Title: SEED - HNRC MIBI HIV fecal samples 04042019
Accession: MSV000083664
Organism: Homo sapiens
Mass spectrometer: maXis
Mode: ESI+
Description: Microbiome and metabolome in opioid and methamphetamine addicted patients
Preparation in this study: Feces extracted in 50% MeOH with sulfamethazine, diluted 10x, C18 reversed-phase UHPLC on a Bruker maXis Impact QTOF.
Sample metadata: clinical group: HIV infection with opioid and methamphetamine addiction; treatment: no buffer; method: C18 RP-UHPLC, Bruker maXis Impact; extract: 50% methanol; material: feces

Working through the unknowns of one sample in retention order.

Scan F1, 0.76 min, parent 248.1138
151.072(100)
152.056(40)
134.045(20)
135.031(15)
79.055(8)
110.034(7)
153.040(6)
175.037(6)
C11H14N5O2+; most likely C11H13N5O2 as [M+H]+. No structure assigned. Some main peaks are unassigned, so the spectrum may be mixed.

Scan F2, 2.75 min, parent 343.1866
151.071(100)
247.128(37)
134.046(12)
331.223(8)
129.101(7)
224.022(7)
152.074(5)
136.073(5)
Best ion formula, uncertain: C17H23N6O2+. Confidence 0.64.
Peak formulas, by exact mass: 247.128 = C11H15N6O+ (loss of C6H8O) | 134.046 = C5H4N5+ | 129.101 = C6H13N2O+

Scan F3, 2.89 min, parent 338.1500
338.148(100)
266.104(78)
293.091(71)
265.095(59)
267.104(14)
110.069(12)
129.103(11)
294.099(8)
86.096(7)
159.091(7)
Likely Zolpidem carboxylic acid, Cc1ccc2nc(-c3ccc(C(=O)O)cc3)c(CC(=O)N(C)C)n2c1 (C19H19N3O3, [M+H]+). Class: Azoles. Confidence 0.84.
Peak formulas, by exact mass: 338.148 = precursor | 294.099 = C17H14N2O3+• | 293.091 = C17H13N2O3+ (loss of C2H7N) | 266.104 = C16H14N2O2+• | 265.095 = C16H13N2O2+ (*Cc1c(-c2ccc(C(=O)O)cc2)nc2ccc(C)cn12) | 159.091 = C10H11N2+ (loss of C9H9NO3) | 86.096 = C5H12N+
Candidates for C19H19N3O3 [M+H]+, with the chance of each: Zolpidem carboxylic acid, Cc1ccc2nc(-c3ccc(C(=O)O)cc3)c(CC(=O)N(C)C)n2c1: 84% | Cc1ccc(-c2nc3ccc(C(=O)O)cn3c2CC(=O)N(C)C)cc1: 9% | something else: 7%

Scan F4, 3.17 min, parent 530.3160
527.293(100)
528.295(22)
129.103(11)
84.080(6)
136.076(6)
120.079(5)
By mass alone: 136.076 C8H10NO+, 84.080 C5H10N+. Formula: undetermined. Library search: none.

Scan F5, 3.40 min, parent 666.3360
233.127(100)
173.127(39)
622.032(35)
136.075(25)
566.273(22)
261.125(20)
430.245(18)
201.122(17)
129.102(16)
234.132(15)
By mass alone: 136.075 C8H10NO+, 129.102 C6H13N2O+. Possible markers: 136.075 (tyrosine immonium). Formula: undetermined. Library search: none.

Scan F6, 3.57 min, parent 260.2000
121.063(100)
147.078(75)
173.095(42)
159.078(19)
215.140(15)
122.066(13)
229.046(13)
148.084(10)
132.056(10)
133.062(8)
Ion formula C17H26NO+; adduct and structure open. Another ion of the same compound would help confirm this. Some main peaks are unassigned, so the spectrum may be mixed.

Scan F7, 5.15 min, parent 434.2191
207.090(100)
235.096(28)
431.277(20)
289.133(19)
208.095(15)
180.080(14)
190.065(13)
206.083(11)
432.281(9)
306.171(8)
Ion formula C24H28N5O3+; adduct and structure open. Confidence 0.95.
Peak formulas, by exact mass: 289.133 = C19H17N2O+ (loss of C5H11N3O2) | 235.096 = C14H11N4+ (loss of C10H17NO3) | 207.090 = C14H11N2+ | 206.083 = C14H10N2+• | 190.065 = C14H8N+ | 180.080 = C13H10N+
Candidates, with the chance of each: Valeryl-4-hydroxyvalsartan, CC(O)CCC(=O)N(Cc1ccc(-c2ccccc2-c2nn[nH]n2)cc1)C(C(=O)O)C(C)C as [M+H-H2O]+: 30% | C=CCCC(=O)N(Cc1ccc(-c2ccccc2-c2nn[nH]n2)cc1)C(C(=O)O)C(C)C as [M+H]+: 27% | something else: 43%

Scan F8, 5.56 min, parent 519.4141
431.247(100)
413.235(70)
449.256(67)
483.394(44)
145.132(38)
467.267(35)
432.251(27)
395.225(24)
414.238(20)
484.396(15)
Best ion formula, uncertain: C31H55N2O4+. This scan alone may not settle the call. Some main peaks are unassigned, so the spectrum may be mixed.
